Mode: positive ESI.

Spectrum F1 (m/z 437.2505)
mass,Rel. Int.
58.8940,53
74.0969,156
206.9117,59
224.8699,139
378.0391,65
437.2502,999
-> Ion formula probably C22H38NaO7+. This ion alone may not settle the call. Elutes at 4.8 min.

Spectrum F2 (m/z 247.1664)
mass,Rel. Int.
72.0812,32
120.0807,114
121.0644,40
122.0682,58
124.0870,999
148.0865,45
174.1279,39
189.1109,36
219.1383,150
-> Ion formula probably C12H19N6+. This spectrum alone may not be enough to confirm it. Elutes at 3.4 min.
Peak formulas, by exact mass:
- 120.0807 C8H10N+ (loss of C4H9N5)
- 124.0870 C6H10N3+ (loss of C6H9N3)
- 148.0865 C8H10N3+ (loss of C4H9N3)

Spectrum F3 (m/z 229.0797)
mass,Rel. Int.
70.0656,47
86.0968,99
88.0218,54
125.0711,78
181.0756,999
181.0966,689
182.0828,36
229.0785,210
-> Precursor loses CH4S to 181.0756. Elutes at 2.8 min.

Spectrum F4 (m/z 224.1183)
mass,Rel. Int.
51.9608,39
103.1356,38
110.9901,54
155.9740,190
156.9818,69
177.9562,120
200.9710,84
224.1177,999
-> Reads as inorganic or metal-containing ion. Elutes at 4.3 min.

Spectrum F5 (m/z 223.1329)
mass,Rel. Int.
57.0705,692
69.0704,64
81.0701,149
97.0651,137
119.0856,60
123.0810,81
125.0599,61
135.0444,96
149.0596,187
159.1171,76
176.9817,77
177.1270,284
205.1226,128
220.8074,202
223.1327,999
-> Likely formula C13H18O3 ([M+H]+, ion C13H19O3+). Elutes at 4.3 min.
Peak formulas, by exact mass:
- 57.0705 C4H9+ (loss of C9H10O3)
- 69.0704 C5H9+ (loss of C8H10O3)
- 81.0701 C6H9+ (loss of C7H10O3)
- 97.0651 C6H9O+ (loss of C7H10O2)
- 119.0856 C9H11+ (loss of C4H8O3)
- 123.0810 C8H11O+ (loss of C5H8O2)
- 125.0599 C7H9O2+ (loss of C6H10O)
- 135.0444 C8H7O2+ (loss of C5H12O)
- 149.0596 C9H9O2+ (loss of C4H10O)
- 159.1171 C12H15+ (loss of CH2O2 + H2O)
- 177.1270 C12H17O+ (loss of CH2O2)
- 205.1226 C13H17O2+ (loss of H2O)
- 223.1327 C13H19O3+ precursor

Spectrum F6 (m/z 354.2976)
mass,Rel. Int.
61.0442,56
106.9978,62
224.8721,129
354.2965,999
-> Composition C19H41NNaO3+; not identified further. This ion alone may not settle the call. Elutes at 5.0 min.

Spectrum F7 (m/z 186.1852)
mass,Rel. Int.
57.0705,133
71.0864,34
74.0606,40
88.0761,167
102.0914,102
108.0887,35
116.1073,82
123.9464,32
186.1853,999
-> [M+H]+ of C11H23NO; probably undecanamide, CCCCCCCCCCC(N)=O or a near isomer. Likely class: Fatty Acyls. Elutes at 5.3 min.
Structure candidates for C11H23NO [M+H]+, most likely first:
- undecanamide, CCCCCCCCCCC(N)=O 0.71
- none of these 0.29
Peak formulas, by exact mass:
- 57.0705 C4H9+ (loss of C7H15NO)
- 71.0864 C5H11+ (loss of C6H13NO)
- 74.0606 C3H8NO+ (loss of C8H16)
- 88.0761 C4H10NO+ (loss of C7H14)
- 102.0914 C5H12NO+ (loss of C6H12)
- 116.1073 C6H14NO+ (loss of C5H10)
- 186.1853 C11H24NO+ precursor

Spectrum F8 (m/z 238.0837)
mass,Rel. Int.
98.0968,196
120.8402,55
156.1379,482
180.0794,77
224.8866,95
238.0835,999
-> Composition C13H13NNaO2+; not identified further. This ion alone may not settle the call. Elutes at 3.0 min.

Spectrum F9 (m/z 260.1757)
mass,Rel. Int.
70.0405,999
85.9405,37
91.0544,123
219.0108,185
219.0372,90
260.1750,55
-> Likely formula C15H21N3O ([M+H]+, ion C15H22N3O+). Elutes at 4.7 min.
Structure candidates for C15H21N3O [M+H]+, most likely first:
- Simufilam, CN1CCC2(CC1)NCC(=O)N2Cc1ccccc1 0.10
- none of these 0.90
Peak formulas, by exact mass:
- 91.0544 C7H7+ (loss of C8H15N3O)
- 260.1750 C15H22N3O+ precursor

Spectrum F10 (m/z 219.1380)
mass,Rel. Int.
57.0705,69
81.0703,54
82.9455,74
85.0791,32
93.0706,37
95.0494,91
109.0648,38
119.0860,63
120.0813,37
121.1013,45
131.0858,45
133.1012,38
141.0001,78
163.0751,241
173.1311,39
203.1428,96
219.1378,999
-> Precursor loses C4H8 to 163.0751. Ranked ion formulas (unconfirmed): C14H19O2+, score 0.78. Under C14H19O2+: peaks explained: 163.0751 C10H11O2+, 133.1012 C10H13+, 131.0858 C10H11+, 121.1013 C9H13+, 119.0860 C9H11+, 109.0648 C7H9O+, 95.0494 C6H7O+, 93.0706 C7H9+, 81.0703 C6H9+, 57.0705 C4H9+. Elutes at 4.7 min.

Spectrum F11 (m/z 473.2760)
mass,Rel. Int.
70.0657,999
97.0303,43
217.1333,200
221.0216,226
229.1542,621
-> Ion formula probably C25H37N4O5+. Elutes at 3.0 min.
Peak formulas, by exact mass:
- 70.0657 C4H8N+
- 217.1333 C13H17N2O+
- 229.1542 C11H21N2O3+

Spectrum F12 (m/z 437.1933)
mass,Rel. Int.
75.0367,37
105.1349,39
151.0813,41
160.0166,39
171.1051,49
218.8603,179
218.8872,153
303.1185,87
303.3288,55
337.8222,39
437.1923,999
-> Ion formula probably C24H30NaO6+. This scan alone may not settle the call. Elutes at 5.2 min.

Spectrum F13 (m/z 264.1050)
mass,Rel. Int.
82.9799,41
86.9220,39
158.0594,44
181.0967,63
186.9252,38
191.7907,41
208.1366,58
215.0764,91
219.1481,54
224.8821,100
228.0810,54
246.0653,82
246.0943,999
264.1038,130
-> Precursor loses H2O to 246.0943. Ranked ion formulas (unconfirmed): C14H18NO2S+, score 0.30. Elutes at 3.0 min.

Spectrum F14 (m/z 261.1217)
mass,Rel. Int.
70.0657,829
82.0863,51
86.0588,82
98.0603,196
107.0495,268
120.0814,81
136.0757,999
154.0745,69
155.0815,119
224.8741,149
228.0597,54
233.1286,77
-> Small ions: 155.0815 C7H11N2O2+, 136.0757 C8H10NO+, 107.0495 C7H7O+, 98.0603 C5H8NO+. Elutes at 5.2 min.

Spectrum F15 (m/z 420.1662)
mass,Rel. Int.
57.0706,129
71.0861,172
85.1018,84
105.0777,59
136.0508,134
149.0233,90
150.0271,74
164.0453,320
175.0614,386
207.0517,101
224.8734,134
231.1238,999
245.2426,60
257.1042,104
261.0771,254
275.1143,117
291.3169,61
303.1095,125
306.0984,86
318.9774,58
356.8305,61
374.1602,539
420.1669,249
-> Likely formula C22H21N5O4 ([M+H]+, ion C22H22N5O4+). Likely class: Carboxylic acids and derivatives. Elutes at 4.3 min.
Peak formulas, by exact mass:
- 57.0706 C4H9+
- 71.0861 C5H11+
- 85.1018 C6H13+
- 136.0508 C6H6N3O+
- 149.0233 C8H5O3+
- 164.0453 C7H6N3O2+
- 175.0614 C8H7N4O+
- 207.0517 C8H7N4O3+
- 231.1238 C12H15N4O+ (loss of C10H7NO3)
- 257.1042 C13H13N4O2+ (loss of C9H9NO2)
- 261.0771 C15H9N4O+ (loss of C7H13NO3)
- 275.1143 C13H15N4O3+ (loss of C9H7NO)
- 303.1095 C14H15N4O4+ (loss of C8H7N)
- 306.0984 C16H12N5O2+ (loss of C6H10O2)
- 374.1602 C21H20N5O2+ (loss of CH2O2)
- 420.1669 C22H22N5O4+ precursor

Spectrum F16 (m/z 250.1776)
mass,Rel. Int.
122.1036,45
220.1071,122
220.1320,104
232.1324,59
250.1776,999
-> Composition C13H25NNaO2+; not identified further. This ion alone may not settle the call. Elutes at 4.5 min.

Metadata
Source: Bacillus subtilis
MS platform: Q Exactive HF
Preparation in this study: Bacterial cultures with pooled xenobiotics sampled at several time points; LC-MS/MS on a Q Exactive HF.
Method: Q Exactive HF
Time: time point 3
Project: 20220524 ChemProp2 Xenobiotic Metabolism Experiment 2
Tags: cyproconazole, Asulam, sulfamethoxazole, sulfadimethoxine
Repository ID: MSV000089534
